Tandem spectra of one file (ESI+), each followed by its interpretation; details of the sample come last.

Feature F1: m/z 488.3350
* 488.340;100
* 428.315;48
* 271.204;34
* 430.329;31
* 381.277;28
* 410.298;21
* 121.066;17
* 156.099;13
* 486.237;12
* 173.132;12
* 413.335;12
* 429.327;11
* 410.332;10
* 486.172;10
Neutral losses: C2H4O2 to 428.315. Fragments with one fitting formula: 173.132 C13H17+. Formula: undetermined. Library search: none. Retention 273 s.

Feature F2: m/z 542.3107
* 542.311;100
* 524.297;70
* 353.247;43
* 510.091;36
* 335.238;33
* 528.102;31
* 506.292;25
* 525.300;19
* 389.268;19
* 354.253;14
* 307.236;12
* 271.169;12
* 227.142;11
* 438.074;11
Ion formula probably C31H44NO7+. Retention 273 s.
Peaks:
  227.142 C16H19O+
  271.169 C18H23O2+
  335.238 C24H31O+
  353.247 C24H33O2+
  389.268 C24H37O4+
  506.292 C31H40NO5+
  524.297 C31H42NO6+
  542.311 C31H44NO7+ (precursor)

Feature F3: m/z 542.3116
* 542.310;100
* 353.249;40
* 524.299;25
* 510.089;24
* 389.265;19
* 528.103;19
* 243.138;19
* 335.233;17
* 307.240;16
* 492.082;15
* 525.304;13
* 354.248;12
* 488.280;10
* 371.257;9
Likely formula C31H43NO7 ([M+H]+, ion C31H44NO7+). A better scan would help confirm this. Retention 275 s.
Peaks:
  243.138 C16H19O2+
  307.240 C23H31+
  353.249 C24H33O2+
  354.248 C16H36NO7+
  371.257 C24H35O3+
  389.265 C24H37O4+
  488.280 C31H38NO4+
  524.299 C31H42NO6+
  542.310 C31H44NO7+ (precursor)

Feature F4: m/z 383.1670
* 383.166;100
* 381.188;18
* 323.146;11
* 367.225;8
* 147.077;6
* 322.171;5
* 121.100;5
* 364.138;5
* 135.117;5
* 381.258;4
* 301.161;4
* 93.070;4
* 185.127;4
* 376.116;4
Ion formula probably C17H28NaO8+. A better scan would help confirm this. Retention 275 s.

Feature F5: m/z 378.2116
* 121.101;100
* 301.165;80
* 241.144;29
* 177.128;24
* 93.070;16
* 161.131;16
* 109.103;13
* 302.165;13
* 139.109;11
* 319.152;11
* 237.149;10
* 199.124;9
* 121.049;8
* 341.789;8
Ion formula probably C17H32NO8+. Retention 275 s.
Peaks:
  93.070 C7H9+
  121.049 C4H9O4+
  121.101 C9H13+
  161.131 C12H17+
  177.128 C12H17O+
  237.149 C14H21O3+
  241.144 C13H21O4+
  301.165 C15H25O6+

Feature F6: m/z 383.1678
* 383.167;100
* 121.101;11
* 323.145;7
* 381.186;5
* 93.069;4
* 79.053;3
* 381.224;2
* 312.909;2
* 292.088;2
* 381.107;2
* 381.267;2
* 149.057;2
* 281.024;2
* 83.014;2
Ion formula probably C17H28NaO8+. Retention 276 s.

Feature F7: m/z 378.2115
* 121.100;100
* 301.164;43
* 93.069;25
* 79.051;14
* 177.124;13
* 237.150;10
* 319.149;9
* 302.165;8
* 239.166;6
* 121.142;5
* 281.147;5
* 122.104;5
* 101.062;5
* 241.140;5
Ion formula probably C17H32NO8+. A better scan would help confirm this. Retention 276 s.

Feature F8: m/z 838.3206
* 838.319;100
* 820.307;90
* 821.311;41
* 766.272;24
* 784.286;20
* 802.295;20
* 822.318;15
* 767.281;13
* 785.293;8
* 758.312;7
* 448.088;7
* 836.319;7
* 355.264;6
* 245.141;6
Neutral losses: H2O to 820.307, 2 H2O to 802.295, 3 H2O to 784.286. Formula: undetermined. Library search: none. Retention 277 s.

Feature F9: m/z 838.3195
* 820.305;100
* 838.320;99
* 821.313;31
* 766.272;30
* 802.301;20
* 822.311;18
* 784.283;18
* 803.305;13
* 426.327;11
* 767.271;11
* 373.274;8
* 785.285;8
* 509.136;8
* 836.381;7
Neutral losses: H2O to 820.305, 2 H2O to 802.301. Formula: undetermined. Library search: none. Retention 277 s.

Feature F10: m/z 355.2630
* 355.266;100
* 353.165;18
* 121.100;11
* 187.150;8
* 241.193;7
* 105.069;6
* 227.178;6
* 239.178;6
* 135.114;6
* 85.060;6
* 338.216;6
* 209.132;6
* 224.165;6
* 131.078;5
Formula: undetermined. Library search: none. Retention 277 s.

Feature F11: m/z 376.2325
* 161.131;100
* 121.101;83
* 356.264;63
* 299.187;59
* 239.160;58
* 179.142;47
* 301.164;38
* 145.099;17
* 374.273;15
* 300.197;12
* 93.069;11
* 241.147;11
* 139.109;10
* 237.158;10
Likely formula C18H30O7 ([M+NH4]+, ion C18H34NO7+). A better scan would help confirm this. Retention 278 s.
Peaks:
  93.069 C7H9+
  121.101 C9H13+
  161.131 C12H17+
  179.142 C12H19O+
  299.187 C16H27O5+
  301.164 C15H25O6+

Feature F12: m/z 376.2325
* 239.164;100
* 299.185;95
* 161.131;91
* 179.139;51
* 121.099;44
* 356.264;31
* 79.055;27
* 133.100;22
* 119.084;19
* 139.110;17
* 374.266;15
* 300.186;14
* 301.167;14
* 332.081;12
Likely formula C18H30O7 ([M+NH4]+, ion C18H34NO7+). A better scan would help confirm this. Retention 279 s.
Peaks:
  79.055 C6H7+
  133.100 C10H13+
  161.131 C12H17+
  239.164 C14H23O3+
  299.185 C16H27O5+

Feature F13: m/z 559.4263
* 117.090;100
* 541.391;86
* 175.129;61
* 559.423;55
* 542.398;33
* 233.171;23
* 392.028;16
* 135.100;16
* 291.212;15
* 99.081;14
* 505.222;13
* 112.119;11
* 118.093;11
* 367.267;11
Neutral losses: NH3 to 542.398. Fragments with one fitting formula: 135.100 C6H15O3+, 99.081 C6H11O+. Formula: undetermined. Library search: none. Retention 280 s.

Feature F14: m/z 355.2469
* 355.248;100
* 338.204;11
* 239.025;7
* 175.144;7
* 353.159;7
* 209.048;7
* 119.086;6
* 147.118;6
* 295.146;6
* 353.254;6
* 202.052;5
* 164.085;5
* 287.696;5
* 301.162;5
Fragments with one fitting formula: 119.086 C9H11+. Formula: undetermined. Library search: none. Retention 283 s.

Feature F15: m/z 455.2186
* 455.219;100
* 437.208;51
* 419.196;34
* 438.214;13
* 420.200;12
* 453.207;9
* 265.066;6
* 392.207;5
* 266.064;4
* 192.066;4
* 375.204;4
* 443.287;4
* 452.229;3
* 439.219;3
Ion formula probably C25H31N2O6+. Retention 284 s.
Possible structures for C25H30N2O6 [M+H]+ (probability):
  beta-Funaltrexamine, COC(=O)C=CC(=O)NC1CCC2(O)C3Cc4ccc(O)c5c4C2(CCN3CC2CC2)C1O5, p=20%
  none of these, p=80%
Peaks:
  192.066 C10H10NO3+
  266.064 C12H12NO6+
  375.204 C24H27N2O2+
  419.196 C25H27N2O4+
  437.208 C25H29N2O5+
  455.219 C25H31N2O6+ (precursor)

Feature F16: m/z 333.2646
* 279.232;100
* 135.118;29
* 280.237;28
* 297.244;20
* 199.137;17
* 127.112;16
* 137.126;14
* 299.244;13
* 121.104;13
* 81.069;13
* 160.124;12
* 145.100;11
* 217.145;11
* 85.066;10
The ion is C18H37O5+. A better scan would help confirm this. Retention 284 s.

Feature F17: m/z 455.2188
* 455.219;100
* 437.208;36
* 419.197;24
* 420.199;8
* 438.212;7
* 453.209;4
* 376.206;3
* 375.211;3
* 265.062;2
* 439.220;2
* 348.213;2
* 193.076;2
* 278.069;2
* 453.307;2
Likely formula C25H30N2O6 ([M+H]+, ion C25H31N2O6+). A better scan would help confirm this. Retention 285 s.
Possible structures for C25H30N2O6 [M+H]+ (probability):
  beta-Funaltrexamine, COC(=O)C=CC(=O)NC1CCC2(O)C3Cc4ccc(O)c5c4C2(CCN3CC2CC2)C1O5, p=21%
  none of these, p=79%
Peaks:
  193.076 C13H9N2+
  265.062 C15H9N2O3+
  419.197 C25H27N2O4+
  437.208 C25H29N2O5+
  455.219 C25H31N2O6+ (precursor)

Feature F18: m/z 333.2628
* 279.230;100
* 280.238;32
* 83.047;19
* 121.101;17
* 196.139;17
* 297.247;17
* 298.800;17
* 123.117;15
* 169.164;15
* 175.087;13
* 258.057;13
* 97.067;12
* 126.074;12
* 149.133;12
The ion is C18H37O5+. Retention 285 s.

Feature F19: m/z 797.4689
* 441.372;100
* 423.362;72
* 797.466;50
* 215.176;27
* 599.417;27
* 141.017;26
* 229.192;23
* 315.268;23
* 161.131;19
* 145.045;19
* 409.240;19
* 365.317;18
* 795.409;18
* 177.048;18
Ion formula probably C42H69O14+. Retention 285 s.

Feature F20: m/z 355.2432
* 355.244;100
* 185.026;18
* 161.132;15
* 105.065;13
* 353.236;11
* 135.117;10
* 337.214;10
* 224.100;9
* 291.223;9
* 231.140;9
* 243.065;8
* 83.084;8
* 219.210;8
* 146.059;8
Ion formula probably C18H36NaO5+. This ion alone may not settle the call. Retention 286 s.

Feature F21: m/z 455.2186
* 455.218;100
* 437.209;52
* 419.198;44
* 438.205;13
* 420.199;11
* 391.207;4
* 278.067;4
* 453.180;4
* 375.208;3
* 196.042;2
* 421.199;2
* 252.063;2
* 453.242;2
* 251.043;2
Ion formula probably C25H31N2O6+. A better scan would help confirm this. Retention 286 s.

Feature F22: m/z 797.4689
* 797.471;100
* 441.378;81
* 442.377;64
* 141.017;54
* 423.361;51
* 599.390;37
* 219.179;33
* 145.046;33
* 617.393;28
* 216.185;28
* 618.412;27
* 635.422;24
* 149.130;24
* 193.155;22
Ion formula probably C42H69O14+. Retention 286 s.

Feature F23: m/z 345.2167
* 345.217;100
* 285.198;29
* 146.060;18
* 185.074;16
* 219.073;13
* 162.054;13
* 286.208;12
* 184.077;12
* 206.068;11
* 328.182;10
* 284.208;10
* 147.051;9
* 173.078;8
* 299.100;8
Formula: undetermined. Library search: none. Retention 287 s.

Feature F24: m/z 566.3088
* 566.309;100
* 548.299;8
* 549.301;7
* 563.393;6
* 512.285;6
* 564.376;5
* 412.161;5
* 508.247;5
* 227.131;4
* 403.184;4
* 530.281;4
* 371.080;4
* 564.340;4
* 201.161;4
The ion is C31H45NNaO7+. This ion alone may not settle the call. Retention 289 s.

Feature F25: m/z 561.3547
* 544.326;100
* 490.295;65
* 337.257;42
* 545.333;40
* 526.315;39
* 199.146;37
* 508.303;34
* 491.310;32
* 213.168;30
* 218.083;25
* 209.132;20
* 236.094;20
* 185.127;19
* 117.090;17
Ion formula probably C31H49N2O7+. Retention 290 s.
Peaks:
  185.127 C9H17N2O2+
  209.132 C16H17+
  218.083 C15H10N2+•
  236.094 C15H12N2O+•
  337.257 C17H37O6+
  490.295 C31H40NO4+
  491.310 C27H43N2O6+
  508.303 C31H42NO5+
  526.315 C31H44NO6+
  544.326 C31H46NO7+
  545.333 C31H47NO7+•

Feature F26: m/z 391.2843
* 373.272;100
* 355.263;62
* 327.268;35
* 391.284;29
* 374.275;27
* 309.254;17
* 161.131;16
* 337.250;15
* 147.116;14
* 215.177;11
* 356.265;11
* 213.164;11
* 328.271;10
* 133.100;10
Tentatively 12-Ketolithocholic acid, CC(CCC(=O)O)C1CCC2C3CCC4CC(O)CCC4(C)C3CC(=O)C12C or a related isomer (C24H38O4, [M+H]+). Class: Steroids and steroid derivatives. Retention 290 s.
Possible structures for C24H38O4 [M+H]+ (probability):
  12-Ketolithocholic acid, CC(CCC(=O)O)C1CCC2C3CCC4CC(O)CCC4(C)C3CC(=O)C12C, p=12%
  3beta-Hydroxy-11-oxo-5beta-cholan-24-oic Acid, CC(CCC(=O)O)C1CCC2C3CCC4CC(O)CCC4(C)C3C(=O)CC12C, p=8%
  CC(CCC(=O)O)C1CCC2C3CCC4CCCCC4(C)C3C(=O)C(O)C12C, p=4%
  3a,7k-chenodeoxy-cholic-acid, CC(CCC(=O)O)C1CCC2C3C(=O)CC4CC(O)CCC4(C)C3CCC12C, p=4%
  none of these, p=72%
Peaks:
  133.100 C10H13+
  147.116 C11H15+
  213.164 C16H21+
  327.268 C23H35O+
  337.250 C24H33O+
  355.263 C24H35O2+
  373.272 C24H37O3+
  391.284 C24H39O4+ (precursor)

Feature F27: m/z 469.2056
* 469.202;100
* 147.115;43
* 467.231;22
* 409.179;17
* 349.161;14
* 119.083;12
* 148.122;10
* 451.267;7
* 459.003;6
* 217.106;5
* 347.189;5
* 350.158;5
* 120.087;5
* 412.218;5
Ion formula probably C21H34NaO10+. A better scan would help confirm this. Retention 290 s.
Peaks:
  217.106 C10H17O5+
  349.161 C17H26NaO6+
  469.202 C21H34NaO10+ (precursor)

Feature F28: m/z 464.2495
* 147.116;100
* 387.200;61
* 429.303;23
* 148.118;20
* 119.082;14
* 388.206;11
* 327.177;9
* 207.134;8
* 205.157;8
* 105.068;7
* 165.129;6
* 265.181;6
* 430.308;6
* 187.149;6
Ion formula probably C21H38NO10+. A better scan would help confirm this. Retention 291 s.
Peaks:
  147.116 C11H15+
  205.157 C14H21O+
  327.177 C17H27O6+
  387.200 C19H31O8+

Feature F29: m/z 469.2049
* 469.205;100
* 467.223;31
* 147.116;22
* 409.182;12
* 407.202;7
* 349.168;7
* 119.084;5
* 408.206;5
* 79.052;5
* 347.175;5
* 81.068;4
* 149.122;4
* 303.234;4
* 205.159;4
Ion formula probably C21H34NaO10+. A better scan would help confirm this. Retention 292 s.

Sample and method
Organism or sample type: Homo sapiens
Mass spectrometer: maXis
Study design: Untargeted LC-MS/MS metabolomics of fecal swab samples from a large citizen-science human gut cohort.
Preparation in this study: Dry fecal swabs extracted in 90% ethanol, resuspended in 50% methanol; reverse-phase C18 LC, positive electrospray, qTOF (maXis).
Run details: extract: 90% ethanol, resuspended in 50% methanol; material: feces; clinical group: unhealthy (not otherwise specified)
Dataset: AmericanGut3K dataset
